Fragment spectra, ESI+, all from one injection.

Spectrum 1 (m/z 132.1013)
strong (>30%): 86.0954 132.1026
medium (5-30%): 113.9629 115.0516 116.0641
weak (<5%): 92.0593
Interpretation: Tentative composition C6H14NO2+. tR 517 s.

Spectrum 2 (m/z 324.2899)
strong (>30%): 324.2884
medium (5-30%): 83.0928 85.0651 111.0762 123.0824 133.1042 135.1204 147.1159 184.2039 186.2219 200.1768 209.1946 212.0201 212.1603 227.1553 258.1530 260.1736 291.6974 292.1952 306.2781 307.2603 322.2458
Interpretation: The ion is C20H38NO2+. tR 518 s.

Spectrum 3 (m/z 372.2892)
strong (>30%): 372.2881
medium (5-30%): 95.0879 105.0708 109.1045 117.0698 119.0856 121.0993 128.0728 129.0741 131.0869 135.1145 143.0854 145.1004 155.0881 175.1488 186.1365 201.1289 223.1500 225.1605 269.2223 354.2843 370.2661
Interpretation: Tentative composition C24H38NO2+. tR 508 s.

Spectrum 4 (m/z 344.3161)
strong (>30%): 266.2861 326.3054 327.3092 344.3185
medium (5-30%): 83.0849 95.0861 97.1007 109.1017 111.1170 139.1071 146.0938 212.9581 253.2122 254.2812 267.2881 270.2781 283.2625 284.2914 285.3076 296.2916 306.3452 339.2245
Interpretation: Precursor loses H2O to 326.3054. Fragments with one fitting formula: 111.1170 C8H15+, 109.1017 C8H13+, 97.1007 C7H13+, 95.0861 C7H11+. No formula scored well. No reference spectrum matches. tR 514 s.

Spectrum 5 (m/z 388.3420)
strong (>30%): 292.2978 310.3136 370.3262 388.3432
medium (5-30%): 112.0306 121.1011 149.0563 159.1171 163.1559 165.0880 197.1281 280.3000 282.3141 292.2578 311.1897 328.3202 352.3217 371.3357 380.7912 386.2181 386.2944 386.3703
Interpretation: Tentative composition C22H46NO4+. tR 523 s.

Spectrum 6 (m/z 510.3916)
strong (>30%): 104.1074 [C5H14NO+] 184.0735 [C5H15NO4P+] 508.3757 510.3912 [C26H57NO6P+ precursor]
medium (5-30%): 124.9999 [C2H6O4P+] 367.3236 487.8384 499.8634
weak (<5%): 86.0934 155.0117 161.1181 [C8H17O3+] 166.0628 [C5H13NO3P+] 181.0258 [C5H10O5P+] 198.9688 222.1034 240.0985 241.1016 284.1482 341.3046 [C21H41O3+] 489.3788 489.8770 507.3527
Interpretation: Ion C26H57NO6P+, likely [M+H]+ of C26H56NO6P; structure open. Class: Glycerophospholipids. Estimated probability 0.93. tR 522 s.

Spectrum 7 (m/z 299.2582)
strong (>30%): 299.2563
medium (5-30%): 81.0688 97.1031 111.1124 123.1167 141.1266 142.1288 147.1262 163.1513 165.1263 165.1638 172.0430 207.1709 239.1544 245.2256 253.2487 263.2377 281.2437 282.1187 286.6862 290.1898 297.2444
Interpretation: Precursor loses 2 H2O to 263.2377. Fragments with one fitting formula: 165.1638 C12H21+, 123.1167 C9H15+. No formula scored well. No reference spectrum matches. tR 523 s.

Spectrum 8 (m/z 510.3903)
strong (>30%): 510.3912 [C26H57NO6P+ precursor]
medium (5-30%): 104.1064 [C5H14NO+] 184.0733 [C5H15NO4P+] 508.3762
weak (<5%): 86.0966 [C5H12N+] 105.1099 111.1163 [C8H15+] 124.9996 [C2H6O4P+] 142.0236 181.0284 185.0757 201.1222 240.0950 336.3281 367.3164 383.7440 469.3227 469.8398 476.4053 478.2322 494.2133 507.2885
Interpretation: Ion C26H57NO6P+, likely [M+H]+ of C26H56NO6P; structure open. Estimated probability 0.94. tR 519 s.

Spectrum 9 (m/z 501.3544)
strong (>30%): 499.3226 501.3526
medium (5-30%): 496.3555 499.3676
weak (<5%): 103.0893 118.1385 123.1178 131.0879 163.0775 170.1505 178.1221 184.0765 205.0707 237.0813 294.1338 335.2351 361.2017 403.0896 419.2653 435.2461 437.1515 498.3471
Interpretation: Tentative composition C29H50NaO5+. Another ion of the same compound would help confirm this. tR 523 s.

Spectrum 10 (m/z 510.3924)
strong (>30%): 104.1068 [C5H14NO+] 184.0731 [C5H15NO4P+] 510.3924 [C26H57NO6P+ precursor]
medium (5-30%): 508.3762
weak (<5%): 86.0942 105.1077 125.0027 142.0239 146.0285 166.0624 [C5H13NO3P+] 181.0284 240.0504 240.1043 251.1352 282.7217 336.3134 339.2746 367.3108 369.3558 424.3563 [C22H51NO4P+ (C4H6O2 lost)] 475.3614 487.8577
Interpretation: Ion C26H57NO6P+, likely [M+H]+ of C26H56NO6P; structure open. Class: Glycerophospholipids. Estimated probability 0.94. tR 520 s.

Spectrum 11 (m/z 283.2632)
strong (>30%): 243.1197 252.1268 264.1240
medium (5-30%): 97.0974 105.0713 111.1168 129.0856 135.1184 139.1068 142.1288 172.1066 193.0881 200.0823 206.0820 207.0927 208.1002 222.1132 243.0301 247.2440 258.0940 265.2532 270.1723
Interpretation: Tentative composition C18H35O2+. Much of the strong signal is not assigned to this ion. tR 520 s.

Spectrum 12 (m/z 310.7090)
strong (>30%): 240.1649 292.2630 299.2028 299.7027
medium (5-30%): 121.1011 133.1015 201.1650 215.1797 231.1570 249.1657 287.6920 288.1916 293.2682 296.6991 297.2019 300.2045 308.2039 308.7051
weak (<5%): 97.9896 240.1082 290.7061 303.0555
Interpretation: No formula scored well. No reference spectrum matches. tR 510 s.

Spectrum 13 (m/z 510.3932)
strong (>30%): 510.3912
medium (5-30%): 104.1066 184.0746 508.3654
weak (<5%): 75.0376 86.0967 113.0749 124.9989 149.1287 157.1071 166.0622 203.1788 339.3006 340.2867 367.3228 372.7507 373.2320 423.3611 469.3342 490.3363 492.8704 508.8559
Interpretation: Tentative composition C26H57NO6P+. tR 518 s.

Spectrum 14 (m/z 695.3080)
strong (>30%): 563.2668 564.2679 695.3071 [C39H43N4O8+ precursor]
medium (5-30%): 504.2512
weak (<5%): 346.2789 445.2365 [C29H33O4+] 459.2568 503.2312 505.2511 565.2610
Interpretation: [M+H]+ of C39H42N4O8; a weak lead is C=Cc1c(C)c2cc3[nH]c(cc4nc(cc5nc(cc1[nH]2)C(C)=C5CCC(=O)OC1OC(CO)C(O)C1O)C(CCC(=O)O)=C4C)c(C)c3C=C or something close to it. Estimated probability 0.50. tR 519 s.
Chance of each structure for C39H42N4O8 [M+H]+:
- C=Cc1c(C)c2cc3[nH]c(cc4nc(cc5nc(cc1[nH]2)C(C)=C5CCC(=O)OC1OC(CO)C(O)C1O)C(CCC(=O)O)=C4C)c(C)c3C=C: 41%
- C=CC1=C(C)C2=CC3=NC(=CC4=NC(=CC5=NC(=CC1=N2)C(C)=C5CC)C(C)=C4CCC(=O)O)C(CCC(=O)OC1OCC(O)C(O)C1O)=C3C (in silico): 3%
- not listed: 56%

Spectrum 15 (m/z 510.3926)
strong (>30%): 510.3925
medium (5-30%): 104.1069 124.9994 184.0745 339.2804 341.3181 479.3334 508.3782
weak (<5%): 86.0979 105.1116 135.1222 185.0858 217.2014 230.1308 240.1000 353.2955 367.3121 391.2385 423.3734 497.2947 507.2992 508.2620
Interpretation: The ion is C26H57NO6P+. tR 524 s.

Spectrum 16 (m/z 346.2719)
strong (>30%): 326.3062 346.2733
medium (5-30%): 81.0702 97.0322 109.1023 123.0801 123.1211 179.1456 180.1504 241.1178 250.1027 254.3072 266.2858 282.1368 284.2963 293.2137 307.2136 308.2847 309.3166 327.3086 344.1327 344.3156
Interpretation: Tentative composition C20H37NNaO2+. A better scan would help confirm this. Much of the strong signal is not assigned to this ion. tR 516 s.

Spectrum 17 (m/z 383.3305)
strong (>30%): 163.1473 [C12H19+] 383.3299 [C27H43O+ precursor]
medium (5-30%): 107.0815 119.0851 [C9H11+] 121.1006 [C9H13+] 135.1194 149.1319 [C11H17+] 164.1511 175.1477 [C13H19+] 189.1609 203.1806 215.1797 [C16H23+] 229.1938 233.1885 244.1350 365.3198 [C27H41+ (H2O lost)] 366.3222
weak (<5%): 145.1022 [C11H13+] 161.1293 201.1654 219.1754 311.2715
Interpretation: The ion is C27H43O+. A better scan would help confirm this. Estimated probability 0.90. tR 511 s.

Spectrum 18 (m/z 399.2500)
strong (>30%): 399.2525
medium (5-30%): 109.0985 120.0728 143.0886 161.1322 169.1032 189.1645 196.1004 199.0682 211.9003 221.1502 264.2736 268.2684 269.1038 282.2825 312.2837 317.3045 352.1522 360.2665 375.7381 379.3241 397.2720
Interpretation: Tentative composition C23H36NaO4+. tR 515 s.

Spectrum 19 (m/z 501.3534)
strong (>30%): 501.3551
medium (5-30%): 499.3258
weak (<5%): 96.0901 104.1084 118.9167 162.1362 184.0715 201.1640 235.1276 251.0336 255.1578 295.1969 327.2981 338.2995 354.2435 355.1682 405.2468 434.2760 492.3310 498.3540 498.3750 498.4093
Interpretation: Tentative composition C29H50NaO5+. Another ion of the same compound would help confirm this. tR 521 s.

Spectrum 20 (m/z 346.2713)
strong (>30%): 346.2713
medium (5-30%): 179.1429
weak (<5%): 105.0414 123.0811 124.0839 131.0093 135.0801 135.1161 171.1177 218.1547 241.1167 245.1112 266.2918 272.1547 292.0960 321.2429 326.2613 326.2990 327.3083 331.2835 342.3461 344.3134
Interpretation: Tentative composition C20H37NNaO2+. A better scan would help confirm this. tR 508 s.

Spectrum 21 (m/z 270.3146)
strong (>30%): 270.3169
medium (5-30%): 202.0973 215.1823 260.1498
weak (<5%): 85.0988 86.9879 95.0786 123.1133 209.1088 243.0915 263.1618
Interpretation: Tentative composition C18H40N+. A better scan would help confirm this. tR 519 s.

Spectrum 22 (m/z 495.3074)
strong (>30%): 155.0111 [C3H8O5P+] 229.0459 495.3064
medium (5-30%): 83.0851 [C6H11+] 97.1027 98.9839 [H4O4P+] 101.0697 121.1029 123.1184 124.9992 [C2H6O4P+] 156.0141 173.0222 191.1028 247.0545 327.2406 363.1873 421.2780 475.8230 477.3409 480.3536 487.3600 493.3021
Interpretation: A weak lead: LPG O-18:2, C24H47O8P, [M+H]+. Estimated probability 0.58. tR 515 s.

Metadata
Sample origin: Mus musculus
Instrument: maXis
Preparation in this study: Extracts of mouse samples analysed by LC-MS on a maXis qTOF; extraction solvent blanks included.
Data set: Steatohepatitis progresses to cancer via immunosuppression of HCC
